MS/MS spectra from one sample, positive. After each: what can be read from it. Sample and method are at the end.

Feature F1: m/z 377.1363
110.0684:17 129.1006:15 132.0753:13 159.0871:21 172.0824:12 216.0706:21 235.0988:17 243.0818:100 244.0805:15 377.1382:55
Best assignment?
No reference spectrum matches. No formula scored well. tR 192 s.

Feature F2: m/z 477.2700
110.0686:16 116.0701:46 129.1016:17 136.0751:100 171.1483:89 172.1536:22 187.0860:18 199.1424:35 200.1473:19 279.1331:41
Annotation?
Ion formula probably C24H37N4O6+. tR 193 s.
Structure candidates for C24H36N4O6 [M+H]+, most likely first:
CC(C)C(N)C(=O)NC(C(=O)NC(Cc1ccc(O)cc1)C(=O)N1CCCC1C(=O)O)C(C)C (in silico) 0.05
CCC(N)C(=O)NC(CC(C)C)C(=O)NC(Cc1ccc(O)cc1)C(=O)N1CCCC1C(=O)O (in silico) 0.04
CCC(C)C(N)C(=O)NC(C)(C)C(=O)NC(Cc1ccc(O)cc1)C(=O)N1CCCC1C(=O)O (in silico) 0.03
not listed 0.88

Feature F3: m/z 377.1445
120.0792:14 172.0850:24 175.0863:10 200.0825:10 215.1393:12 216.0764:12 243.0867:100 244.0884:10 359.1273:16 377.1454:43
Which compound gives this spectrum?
Likely Riboflavin, Cc1cc2nc3c(=O)[nH]c(=O)nc-3n(CC(O)C(O)C(O)CO)c2cc1C (C17H20N4O6, [M+H]+). tR 193 s.
Structure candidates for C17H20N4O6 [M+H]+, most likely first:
Riboflavin, Cc1cc2nc3c(=O)[nH]c(=O)nc-3n(CC(O)C(O)C(O)CO)c2cc1C 0.78
Cc1cc2nc3[nH]c(=O)n(CC(O)C(O)C(O)CO)c(=O)c3nc2cc1C 0.04
Cc1cc2nc(-c3nnco3)c(=O)n(CC(O)C(O)C(O)CO)c2cc1C 0.04
Cc1cccc2c1nc1c(=O)n(C)c(=O)nc-1n2CC(O)C(O)C(O)CO 0.03
not listed 0.11

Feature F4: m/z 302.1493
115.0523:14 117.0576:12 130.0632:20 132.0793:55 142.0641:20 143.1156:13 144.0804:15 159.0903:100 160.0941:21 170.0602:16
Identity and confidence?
Likely trp-pro, NC(Cc1c[nH]c2ccccc12)C(=O)N1CCCC1C(=O)O or a close isomer (C16H19N3O3, [M+H]+). Likely class: Carboxylic acids and derivatives. tR 193 s.
Structure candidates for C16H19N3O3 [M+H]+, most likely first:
trp-pro, NC(Cc1c[nH]c2ccccc12)C(=O)N1CCCC1C(=O)O 0.80
not listed 0.20

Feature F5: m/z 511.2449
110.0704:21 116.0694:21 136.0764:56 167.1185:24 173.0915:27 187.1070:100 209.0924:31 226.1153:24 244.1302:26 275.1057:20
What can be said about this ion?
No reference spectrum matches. No formula scored well. Small ions: 116.0694 C5H10NO2+. tR 196 s.

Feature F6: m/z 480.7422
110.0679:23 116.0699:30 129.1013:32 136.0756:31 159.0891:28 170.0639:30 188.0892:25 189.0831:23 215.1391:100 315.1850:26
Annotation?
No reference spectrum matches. No formula scored well. Small ions: 136.0756 C8H10NO+, 116.0699 C5H10NO2+. Often a marker: 136.0756 (tyrosine immonium); isomers are possible. tR 196 s.

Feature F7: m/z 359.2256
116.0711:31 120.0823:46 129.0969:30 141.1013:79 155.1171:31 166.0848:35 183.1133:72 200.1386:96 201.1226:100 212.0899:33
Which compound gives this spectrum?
Ion formula probably C16H31N4O5+. This scan alone may not settle the call. tR 201 s.

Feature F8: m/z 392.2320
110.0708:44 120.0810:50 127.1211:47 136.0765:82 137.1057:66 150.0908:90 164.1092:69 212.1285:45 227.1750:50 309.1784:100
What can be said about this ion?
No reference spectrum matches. No formula scored well. Small ions: 127.1211 C7H15N2+, 120.0810 C8H10N+. Often a marker: 120.0810 (phenylalanine immonium); isomers are possible. tR 201 s.

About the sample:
Species: Homo sapiens
Acquired on: maXis
Preparation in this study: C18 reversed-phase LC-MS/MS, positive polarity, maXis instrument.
Sample: clinical group: inflammatory bowel disease; material: stool; method: C18 LC-MS/MS, positive mode, maXis
Title: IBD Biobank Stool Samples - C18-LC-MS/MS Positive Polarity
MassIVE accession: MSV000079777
